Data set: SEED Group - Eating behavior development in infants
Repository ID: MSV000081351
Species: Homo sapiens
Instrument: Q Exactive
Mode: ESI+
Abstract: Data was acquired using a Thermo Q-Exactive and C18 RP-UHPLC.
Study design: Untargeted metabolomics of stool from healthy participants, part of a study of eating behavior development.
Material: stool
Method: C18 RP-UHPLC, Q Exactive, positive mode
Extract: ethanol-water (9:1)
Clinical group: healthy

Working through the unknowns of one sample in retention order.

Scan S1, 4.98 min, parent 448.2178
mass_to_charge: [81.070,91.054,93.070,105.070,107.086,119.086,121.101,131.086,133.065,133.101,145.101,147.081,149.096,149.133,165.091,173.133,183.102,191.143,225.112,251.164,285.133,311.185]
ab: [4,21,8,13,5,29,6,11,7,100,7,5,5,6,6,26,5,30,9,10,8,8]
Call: Likely formula C20H30O10 ([M+NH4]+, ion C20H34NO10+). Confidence 0.81.
Peak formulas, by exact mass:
- 81.070 C6H9+
- 91.054 C7H7+
- 93.070 C7H9+
- 105.070 C8H9+
- 107.086 C8H11+
- 119.086 C9H11+
- 121.101 C9H13+
- 131.086 C10H11+
- 133.065 C9H9O+
- 145.101 C11H13+
- 147.081 C10H11O+
- 149.096 C10H13O+
- 149.133 C11H17+
- 165.091 C10H13O2+
- 173.133 C13H17+
- 183.102 C10H15O3+
- 191.143 C13H19O+
- 225.112 C12H17O4+
- 251.164 C15H23O3+
- 285.133 C14H21O6+
- 311.185 C17H27O5+
Possible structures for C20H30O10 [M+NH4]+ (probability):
- CC(=O)OC(C)CC(CC(CC1CC(OC(C)=O)CC(=O)O1)OC(C)=O)OC(C)=O, p=0.29
- CC(=O)OCC1C(COC(C)=O)C(COC(C)=O)C(COC(C)=O)C1COC(C)=O, p=0.03
- none of these, p=0.68

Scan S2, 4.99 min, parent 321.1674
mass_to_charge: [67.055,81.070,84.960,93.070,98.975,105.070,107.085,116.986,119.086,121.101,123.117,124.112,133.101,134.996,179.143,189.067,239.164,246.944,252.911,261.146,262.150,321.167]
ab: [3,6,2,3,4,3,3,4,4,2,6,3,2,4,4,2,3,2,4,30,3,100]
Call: Likely formula C16H26O5 ([M+Na]+, ion C16H26NaO5+). Confidence 0.88.
Peak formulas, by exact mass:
- 67.055 C5H7+
- 81.070 C6H9+
- 93.070 C7H9+
- 105.070 C8H9+
- 107.085 C8H11+
- 119.086 C9H11+
- 121.101 C9H13+
- 123.117 C9H15+
- 179.143 C12H19O+
- 239.164 C14H23O3+
- 261.146 C14H22NaO3+
- 321.167 precursor

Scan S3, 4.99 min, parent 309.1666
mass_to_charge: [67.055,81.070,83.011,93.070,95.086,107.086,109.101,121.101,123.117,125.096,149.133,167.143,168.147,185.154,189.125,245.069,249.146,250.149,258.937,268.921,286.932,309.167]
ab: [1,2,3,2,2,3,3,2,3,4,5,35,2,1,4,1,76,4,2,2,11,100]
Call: Tentative composition C15H26NaO5+. This scan alone may not settle the call. Confidence 0.68.
Peak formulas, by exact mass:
- 83.011 C2H4NaO2+
- 109.101 C8H13+
- 125.096 C8H13O+
- 149.133 C11H17+
- 167.143 C11H19O+
- 189.125 C11H18NaO+
- 249.146 C13H22NaO3+
- 309.167 precursor

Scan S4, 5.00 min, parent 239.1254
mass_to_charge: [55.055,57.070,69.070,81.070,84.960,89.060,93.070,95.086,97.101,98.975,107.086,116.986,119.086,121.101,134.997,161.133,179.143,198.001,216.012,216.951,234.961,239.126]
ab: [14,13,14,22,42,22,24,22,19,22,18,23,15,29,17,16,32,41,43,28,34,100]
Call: Tentative composition C11H20NaO4+. This scan alone may not settle the call. Confidence 0.87.
Peak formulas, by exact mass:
- 55.055 C4H7+
- 57.070 C4H9+
- 69.070 C5H9+
- 81.070 C6H9+
- 89.060 C4H9O2+
- 93.070 C7H9+
- 95.086 C7H11+
- 97.101 C7H13+
- 107.086 C8H11+
- 119.086 C9H11+
- 121.101 C9H13+
- 239.126 precursor

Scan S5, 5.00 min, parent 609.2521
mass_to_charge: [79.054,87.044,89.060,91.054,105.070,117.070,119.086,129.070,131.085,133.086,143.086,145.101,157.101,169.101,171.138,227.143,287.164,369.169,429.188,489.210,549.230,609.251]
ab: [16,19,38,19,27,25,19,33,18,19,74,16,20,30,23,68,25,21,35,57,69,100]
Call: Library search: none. No formula scored well. Neutral losses: C2H4O2 to 549.230, C6H12O6 to 429.188. Fragments with one fitting formula: 171.138 C10H19O2+, 169.101 C13H13+, 157.101 C12H13+, 145.101 C11H13+, 143.086 C11H11+, 131.085 C10H11+, 129.070 C10H9+, 119.086 C9H11+, 117.070 C9H9+, 105.070 C8H9+, 91.054 C7H7+, 89.060 C4H9O2+, 87.044 C4H7O2+, 79.054 C6H7+. Commonly read as 91.054 (benzyl or tropylium), 89.060 (polyethylene glycol unit), though other structures fit.

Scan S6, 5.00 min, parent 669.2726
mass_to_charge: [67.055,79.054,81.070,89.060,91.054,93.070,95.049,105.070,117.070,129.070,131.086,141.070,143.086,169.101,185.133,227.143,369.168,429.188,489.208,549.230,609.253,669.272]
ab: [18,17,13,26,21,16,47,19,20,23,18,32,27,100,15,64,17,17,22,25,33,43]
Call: Tentative composition C30H46NaO15+. This ion alone may not settle the call. Confidence 0.72.
Peak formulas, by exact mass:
- 67.055 C5H7+
- 79.054 C6H7+
- 81.070 C6H9+
- 89.060 C4H9O2+
- 91.054 C7H7+
- 93.070 C7H9+
- 95.049 C6H7O+
- 105.070 C8H9+
- 117.070 C9H9+
- 129.070 C10H9+
- 131.086 C10H11+
- 141.070 C11H9+
- 143.086 C11H11+
- 169.101 C13H13+
- 185.133 C14H17+
- 227.143 C16H19O+
- 369.168 C20H26NaO5+
- 429.188 C22H30NaO7+
- 489.208 C24H34NaO9+
- 549.230 C26H38NaO11+
- 609.253 C28H42NaO13+
- 669.272 precursor

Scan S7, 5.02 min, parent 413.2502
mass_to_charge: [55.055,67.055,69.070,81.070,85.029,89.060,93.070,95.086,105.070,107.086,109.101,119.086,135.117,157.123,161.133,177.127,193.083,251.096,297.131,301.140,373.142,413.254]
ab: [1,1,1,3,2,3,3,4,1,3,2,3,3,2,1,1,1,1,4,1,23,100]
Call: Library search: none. No formula scored well. Fragments with one fitting formula: 161.133 C12H17+, 157.123 C9H17O2+, 135.117 C10H15+, 119.086 C9H11+, 109.101 C8H13+, 107.086 C8H11+, 105.070 C8H9+, 95.086 C7H11+, 93.070 C7H9+, 89.060 C4H9O2+, 85.029 C4H5O2+, 81.070 C6H9+, 67.055 C5H7+, 55.055 C4H7+.

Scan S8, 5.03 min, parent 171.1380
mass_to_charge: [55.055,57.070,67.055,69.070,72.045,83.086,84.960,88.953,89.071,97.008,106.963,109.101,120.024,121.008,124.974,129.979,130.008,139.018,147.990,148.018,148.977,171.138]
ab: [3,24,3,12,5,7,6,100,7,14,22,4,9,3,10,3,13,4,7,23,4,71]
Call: Composition C10H19O2+; not identified further. May be an in-source fragment. Much of the strong signal is not assigned to this ion.

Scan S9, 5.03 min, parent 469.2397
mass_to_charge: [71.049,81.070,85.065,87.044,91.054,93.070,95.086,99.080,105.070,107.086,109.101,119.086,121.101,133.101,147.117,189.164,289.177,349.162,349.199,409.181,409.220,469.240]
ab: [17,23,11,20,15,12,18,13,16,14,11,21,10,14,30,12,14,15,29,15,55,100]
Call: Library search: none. No formula scored well. Neutral losses: C2H4O2 to 409.220, C6H12O6 to 289.177. Fragments with one fitting formula: 147.117 C11H15+, 121.101 C9H13+, 119.086 C9H11+, 109.101 C8H13+, 107.086 C8H11+, 105.070 C8H9+, 99.080 C6H11O+, 95.086 C7H11+, 93.070 C7H9+, 91.054 C7H7+, 87.044 C4H7O2+, 85.065 C5H9O+, 81.070 C6H9+, 71.049 C4H7O+. Commonly read as 91.054 (benzyl or tropylium), though other structures fit.

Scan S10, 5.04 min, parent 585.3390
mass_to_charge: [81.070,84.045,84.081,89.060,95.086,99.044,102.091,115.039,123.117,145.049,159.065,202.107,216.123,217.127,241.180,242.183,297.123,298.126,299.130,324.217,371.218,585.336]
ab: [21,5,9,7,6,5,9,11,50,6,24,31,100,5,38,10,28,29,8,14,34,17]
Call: Tentative composition C29H49N2O10+. Confidence 0.58.
Peak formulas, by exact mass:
- 81.070 C6H9+
- 84.045 C4H6NO+
- 84.081 C5H10N+
- 89.060 C4H9O2+
- 95.086 C7H11+
- 99.044 C5H7O2+
- 102.091 C5H12NO+
- 115.039 C5H7O3+
- 123.117 C9H15+
- 145.049 C6H9O4+
- 159.065 C7H11O4+
- 202.107 C9H16NO4+
- 216.123 C10H18NO4+
- 241.180 C14H25O3+
- 297.123 C17H17N2O3+
- 324.217 C18H30NO4+
- 371.218 C18H31N2O6+
- 585.336 precursor

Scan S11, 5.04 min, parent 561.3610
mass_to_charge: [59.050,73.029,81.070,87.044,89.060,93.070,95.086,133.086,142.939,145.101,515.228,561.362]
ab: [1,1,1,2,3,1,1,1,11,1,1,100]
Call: Tentative composition C27H54NaO10+. This ion alone may not settle the call.

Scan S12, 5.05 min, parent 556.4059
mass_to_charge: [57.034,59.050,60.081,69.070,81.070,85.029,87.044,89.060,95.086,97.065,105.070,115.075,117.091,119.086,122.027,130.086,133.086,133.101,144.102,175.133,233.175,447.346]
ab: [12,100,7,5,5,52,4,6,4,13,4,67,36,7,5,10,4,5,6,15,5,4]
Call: Likely formula C27H54O10 ([M+NH4]+, ion C27H58NO10+). Class: Organooxygen compounds. This scan alone may not settle the call. Confidence 0.85.
Peak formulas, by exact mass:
- 57.034 C3H5O+
- 59.050 C3H7O+
- 69.070 C5H9+
- 81.070 C6H9+
- 85.029 C4H5O2+
- 87.044 C4H7O2+
- 89.060 C4H9O2+
- 97.065 C6H9O+
- 105.070 C8H9+
- 115.075 C6H11O2+
- 117.091 C6H13O2+
- 119.086 C9H11+
- 175.133 C9H19O3+
- 233.175 C12H25O4+
Possible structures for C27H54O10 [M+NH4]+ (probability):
- CC(O)COC(C)COC(C)COC(C)COC(C)COC(C)COC(C)COC(C)COCC1CO1 (in silico), p=0.09
- CC(CO)OCC(C)OCC(C)OCC(C)OCC(C)OCC(C)OCC(C)OCC(C)OCC1CO1 (in silico), p=0.03
- none of these, p=0.88

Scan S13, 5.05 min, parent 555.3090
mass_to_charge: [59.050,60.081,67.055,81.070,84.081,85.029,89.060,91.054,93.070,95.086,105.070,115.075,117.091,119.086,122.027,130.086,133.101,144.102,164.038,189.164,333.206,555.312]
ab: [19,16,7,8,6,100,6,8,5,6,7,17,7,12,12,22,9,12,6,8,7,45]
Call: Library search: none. Ranked ion formulas (unconfirmed): C28H47N2O7S+ (100% of fragment height). Fragments with one fitting formula: 144.102 C7H14NO2+, 130.086 C6H12NO2+, 119.086 C9H11+, 117.091 C6H13O2+, 115.075 C6H11O2+, 105.070 C8H9+, 95.086 C7H11+, 93.070 C7H9+, 91.054 C7H7+, 89.060 C4H9O2+, 85.029 C4H5O2+, 84.081 C5H10N+, 81.070 C6H9+, 67.055 C5H7+, 60.081 C3H10N+, 59.050 C3H7O+. Commonly read as 85.029 (the acylcarnitine marker), though other structures fit.

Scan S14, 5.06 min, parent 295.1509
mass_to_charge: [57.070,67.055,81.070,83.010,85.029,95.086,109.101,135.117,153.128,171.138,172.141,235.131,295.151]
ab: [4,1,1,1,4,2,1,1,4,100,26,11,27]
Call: Tentative composition C14H24NaO5+. This scan alone may not settle the call. Confidence 0.69.
Peak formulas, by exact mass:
- 153.128 C10H17O+
- 171.138 C10H19O2+
- 235.131 C12H20NaO3+
- 295.151 precursor

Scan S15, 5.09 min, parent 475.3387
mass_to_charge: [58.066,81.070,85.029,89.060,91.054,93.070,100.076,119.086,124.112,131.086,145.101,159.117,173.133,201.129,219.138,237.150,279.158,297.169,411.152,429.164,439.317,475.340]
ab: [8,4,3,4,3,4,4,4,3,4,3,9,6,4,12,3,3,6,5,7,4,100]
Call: Likely formula C27H48O5 ([M+Na]+, ion C27H48NaO5+). Confidence 0.78.
Peak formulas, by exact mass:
- 81.070 C6H9+
- 85.029 C4H5O2+
- 91.054 C7H7+
- 93.070 C7H9+
- 119.086 C9H11+
- 131.086 C10H11+
- 145.101 C11H13+
- 159.117 C12H15+
- 173.133 C13H17+
- 219.138 C14H19O2+
- 237.150 C14H21O3+
- 279.158 C16H23O4+
- 297.169 C16H25O5+
- 475.340 precursor

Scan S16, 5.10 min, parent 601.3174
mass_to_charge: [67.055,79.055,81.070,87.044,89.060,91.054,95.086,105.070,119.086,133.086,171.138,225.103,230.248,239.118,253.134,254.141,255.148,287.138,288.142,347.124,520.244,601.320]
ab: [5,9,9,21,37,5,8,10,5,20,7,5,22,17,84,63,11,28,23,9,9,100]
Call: Tentative composition C28H50NaO12+. This ion alone may not settle the call. Much of the strong signal is not assigned to this ion.

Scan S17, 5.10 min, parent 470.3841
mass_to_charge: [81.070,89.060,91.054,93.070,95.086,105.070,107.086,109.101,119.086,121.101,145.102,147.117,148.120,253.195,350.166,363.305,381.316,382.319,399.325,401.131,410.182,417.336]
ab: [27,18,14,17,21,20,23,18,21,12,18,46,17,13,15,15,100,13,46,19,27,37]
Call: Likely formula C27H48O5 ([M+NH4]+, ion C27H52NO5+). Class: Steroids and steroid derivatives. Confidence 0.97.
Peak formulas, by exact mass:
- 81.070 C6H9+
- 91.054 C7H7+
- 93.070 C7H9+
- 95.086 C7H11+
- 105.070 C8H9+
- 107.086 C8H11+
- 109.101 C8H13+
- 119.086 C9H11+
- 121.101 C9H13+
- 145.102 C11H13+
- 147.117 C11H15+
- 253.195 C19H25+
- 381.316 C27H41O+
- 399.325 C27H43O2+
- 417.336 C27H45O3+
Possible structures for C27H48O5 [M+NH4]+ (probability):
- 5beta-Bufol, CC(CCCC(C)(O)CO)C1CCC2C3C(O)CC4CC(O)CCC4(C)C3CC(O)C12C, p=0.26
- 5b-Cholestane-3a,7a,12a,24,25-pentol, CC(CCC(O)C(C)(C)O)C1CCC2C3C(O)CC4CC(O)CCC4(C)C3CC(O)C12C, p=0.07
- 5b-Cholestane-3a,7a,12a,23R,25-pentol, CC(CC(O)CC(C)(C)O)C1CCC2C3C(O)CC4CC(O)CCC4(C)C3CC(O)C12C, p=0.04
- none of these, p=0.63

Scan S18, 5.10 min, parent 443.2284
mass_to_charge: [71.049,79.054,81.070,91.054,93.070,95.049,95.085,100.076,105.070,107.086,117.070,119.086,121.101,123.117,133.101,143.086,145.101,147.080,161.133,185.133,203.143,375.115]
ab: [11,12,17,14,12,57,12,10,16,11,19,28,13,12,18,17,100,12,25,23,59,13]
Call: Likely formula C22H34O9 ([M+H]+, ion C22H35O9+). Confidence 0.84.
Peak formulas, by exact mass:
- 71.049 C4H7O+
- 79.054 C6H7+
- 81.070 C6H9+
- 91.054 C7H7+
- 93.070 C7H9+
- 95.049 C6H7O+
- 95.085 C7H11+
- 105.070 C8H9+
- 107.086 C8H11+
- 117.070 C9H9+
- 119.086 C9H11+
- 121.101 C9H13+
- 123.117 C9H15+
- 143.086 C11H11+
- 145.101 C11H13+
- 147.080 C10H11O+
- 161.133 C12H17+
- 185.133 C14H17+
- 203.143 C14H19O+

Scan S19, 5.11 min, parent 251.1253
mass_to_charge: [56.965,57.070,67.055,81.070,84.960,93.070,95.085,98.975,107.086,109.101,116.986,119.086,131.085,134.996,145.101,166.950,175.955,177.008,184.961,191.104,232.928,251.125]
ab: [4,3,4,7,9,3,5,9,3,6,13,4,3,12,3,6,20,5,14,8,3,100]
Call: Tentative composition C12H20NaO4+. This ion alone may not settle the call.

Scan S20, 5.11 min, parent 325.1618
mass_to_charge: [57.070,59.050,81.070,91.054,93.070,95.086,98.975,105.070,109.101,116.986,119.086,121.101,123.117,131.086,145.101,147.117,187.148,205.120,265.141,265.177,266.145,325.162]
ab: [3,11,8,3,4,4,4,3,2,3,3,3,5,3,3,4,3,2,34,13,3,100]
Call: Likely formula C15H26O6 ([M+Na]+, ion C15H26NaO6+). This scan alone may not settle the call. Confidence 0.89.
Peak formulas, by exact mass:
- 57.070 C4H9+
- 59.050 C3H7O+
- 81.070 C6H9+
- 91.054 C7H7+
- 93.070 C7H9+
- 95.086 C7H11+
- 105.070 C8H9+
- 109.101 C8H13+
- 119.086 C9H11+
- 121.101 C9H13+
- 123.117 C9H15+
- 131.086 C10H11+
- 145.101 C11H13+
- 147.117 C11H15+
- 187.148 C14H19+
- 205.120 C11H18NaO2+
- 265.141 C13H22NaO4+
- 325.162 precursor

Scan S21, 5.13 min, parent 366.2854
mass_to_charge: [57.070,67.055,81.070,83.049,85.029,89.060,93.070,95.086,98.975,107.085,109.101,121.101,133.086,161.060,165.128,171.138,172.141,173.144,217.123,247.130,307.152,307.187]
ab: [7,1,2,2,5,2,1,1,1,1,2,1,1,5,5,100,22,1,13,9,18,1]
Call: Likely 2-[2-[2-(2-ethoxyethoxy)ethoxy]ethoxy]ethyl octanoate, CCCCCCCC(=O)OCCOCCOCCOCCOCC (C18H36O6, [M+NH4]+). Class: Fatty Acyls. Confidence 0.74.
Peak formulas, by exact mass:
- 57.070 C4H9+
- 85.029 C4H5O2+
- 165.128 C11H17O+
- 171.138 C10H19O2+
Possible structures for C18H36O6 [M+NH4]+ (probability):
- 2-[2-[2-(2-ethoxyethoxy)ethoxy]ethoxy]ethyl octanoate, CCCCCCCC(=O)OCCOCCOCCOCCOCC, p=0.74
- none of these, p=0.26

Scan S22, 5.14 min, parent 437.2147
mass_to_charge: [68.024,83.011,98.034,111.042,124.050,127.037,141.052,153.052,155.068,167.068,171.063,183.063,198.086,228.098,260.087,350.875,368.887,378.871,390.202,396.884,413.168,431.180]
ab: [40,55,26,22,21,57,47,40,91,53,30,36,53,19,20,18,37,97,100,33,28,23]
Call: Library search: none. No formula scored well.
